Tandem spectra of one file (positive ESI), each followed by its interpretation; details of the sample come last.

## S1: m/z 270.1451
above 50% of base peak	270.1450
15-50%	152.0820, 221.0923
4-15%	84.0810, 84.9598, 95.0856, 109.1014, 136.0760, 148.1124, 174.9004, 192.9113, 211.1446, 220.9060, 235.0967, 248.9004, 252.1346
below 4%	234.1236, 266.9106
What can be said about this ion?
Best ion formula, uncertain: C12H20N3O4+. RT = 47 s.
Peaks:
84.0810 C5H10N+
95.0856 C7H11+
109.1014 C8H13+
136.0760 C8H10NO+
148.1124 C10H14N+
152.0820 C7H10N3O+
211.1446 C11H19N2O2+
221.0923 C11H13N2O3+
234.1236 C12H16N3O2+
252.1346 C12H18N3O3+
270.1450 C12H20N3O4+ (precursor)

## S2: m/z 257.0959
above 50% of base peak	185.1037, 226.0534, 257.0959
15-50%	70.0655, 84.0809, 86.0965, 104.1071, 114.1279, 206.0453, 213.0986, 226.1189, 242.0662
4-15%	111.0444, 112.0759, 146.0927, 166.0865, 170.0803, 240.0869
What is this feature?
Losses from the precursor: CH5N to 226.0534. Low-mass fragments fit 114.1279 C7H16N+, 112.0759 C6H10NO+, 111.0444 C6H7O2+, 104.1071 C5H14NO+, 86.0965 C5H12N+, 84.0809 C5H10N+, 70.0655 C4H8N+. Commonly read as 104.1071 (choline), 86.0965 (leucine or isoleucine immonium), 84.0809 (lysine or pipecolate immonium), though other structures fit. Formula: undetermined. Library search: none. RT = 28 s

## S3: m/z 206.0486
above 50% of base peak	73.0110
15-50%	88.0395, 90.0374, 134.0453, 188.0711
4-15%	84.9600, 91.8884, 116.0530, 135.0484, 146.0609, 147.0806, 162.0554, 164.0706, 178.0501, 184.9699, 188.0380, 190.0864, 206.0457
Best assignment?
C7H12NO4S+; most likely C7H11NO4S as [M+H]+. No structure assigned. Likely class: Carboxylic acids and derivatives. RT = 76 s.
Peaks:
73.0110 C3H5S+
88.0395 C3H6NO2+
90.0374 C3H8NS+
116.0530 C5H10NS+
134.0453 C4H8NO4+
188.0380 C7H10NO3S+
Ranked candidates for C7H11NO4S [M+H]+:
0.19 CCC(=S)NC(CC(=O)O)C(=O)O (in silico)
0.81 not listed

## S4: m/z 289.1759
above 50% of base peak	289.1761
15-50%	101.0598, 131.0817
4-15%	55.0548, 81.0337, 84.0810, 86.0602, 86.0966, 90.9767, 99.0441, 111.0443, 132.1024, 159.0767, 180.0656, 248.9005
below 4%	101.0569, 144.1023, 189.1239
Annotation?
The ion is C13H25N2O5+. A better scan would help confirm this. RT = 46 s.
Peaks:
55.0548 C4H7+
81.0337 C5H5O+
84.0810 C5H10N+
86.0602 C4H8NO+
86.0966 C5H12N+
99.0441 C5H7O2+
101.0598 C5H9O2+
111.0443 C6H7O2+
131.0817 C5H11N2O2+
132.1024 C6H14NO2+
144.1023 C7H14NO2+
159.0767 C6H11N2O3+
189.1239 C8H17N2O3+
289.1761 C13H25N2O5+ (precursor)

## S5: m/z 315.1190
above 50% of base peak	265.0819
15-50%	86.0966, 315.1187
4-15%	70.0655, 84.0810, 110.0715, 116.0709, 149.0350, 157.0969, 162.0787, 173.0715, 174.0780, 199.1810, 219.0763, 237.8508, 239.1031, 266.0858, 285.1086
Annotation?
Best ion formula, uncertain: C13H19N2O7+. RT = 76 s.
Peaks:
70.0655 C4H8N+
84.0810 C5H10N+
86.0966 C5H12N+
116.0709 C5H10NO2+
149.0350 C7H5N2O2+
157.0969 C7H13N2O2+
173.0715 C10H9N2O+
219.0763 C11H11N2O3+
239.1031 C11H15N2O4+
265.0819 C12H13N2O5+
285.1086 C12H17N2O6+
315.1187 C13H19N2O7+ (precursor)

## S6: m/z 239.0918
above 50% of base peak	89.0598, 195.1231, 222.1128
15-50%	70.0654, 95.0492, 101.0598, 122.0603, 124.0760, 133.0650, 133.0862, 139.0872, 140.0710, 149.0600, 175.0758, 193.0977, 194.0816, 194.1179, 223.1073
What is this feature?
Losses from the precursor: CH2O2 + H2O to 175.0758. Low-mass fragments fit 133.0862 C6H13O3+, 122.0603 C7H8NO+, 101.0598 C5H9O2+, 95.0492 C6H7O+, 89.0598 C4H9O2+, 70.0654 C4H8N+. Commonly read as 133.0862 (polyethylene glycol unit), 89.0598 (polyethylene glycol unit), 70.0654 (proline immonium), though other structures fit. Formula: undetermined. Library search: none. RT = 33 s

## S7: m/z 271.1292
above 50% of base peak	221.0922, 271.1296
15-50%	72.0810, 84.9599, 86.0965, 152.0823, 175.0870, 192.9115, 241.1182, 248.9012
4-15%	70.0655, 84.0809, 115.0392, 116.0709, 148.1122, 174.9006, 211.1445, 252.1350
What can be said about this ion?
C12H19N2O5+; most likely C12H18N2O5 as [M+H]+. No structure assigned. A better scan would help confirm this. RT = 45 s.
Peaks:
70.0655 C4H8N+
72.0810 C4H10N+
84.0809 C5H10N+
86.0965 C5H12N+
115.0392 C5H7O3+
116.0709 C5H10NO2+
148.1122 C10H14N+
175.0870 C10H11N2O+
221.0922 C11H13N2O3+
241.1182 C11H17N2O4+
271.1296 C12H19N2O5+ (precursor)

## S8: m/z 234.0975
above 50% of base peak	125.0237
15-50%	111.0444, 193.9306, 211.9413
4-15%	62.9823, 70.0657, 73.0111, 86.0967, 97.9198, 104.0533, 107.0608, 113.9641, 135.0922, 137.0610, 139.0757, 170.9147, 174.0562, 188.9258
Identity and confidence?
Best ion formula, uncertain: C9H16NO6+. Another ion of the same compound would help confirm this. RT = 46 s.
Peaks:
70.0657 C4H8N+
86.0967 C5H12N+
111.0444 C6H7O2+
125.0237 C6H5O3+
137.0610 C8H9O2+
139.0757 C8H11O2+

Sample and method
Organism or sample type: Homo sapiens
MS platform: Q Exactive
Preparation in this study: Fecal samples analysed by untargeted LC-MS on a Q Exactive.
Clinical group: inflammatory bowel disease
Material: feces
Data set: IBD Stool Samples Metabolomics
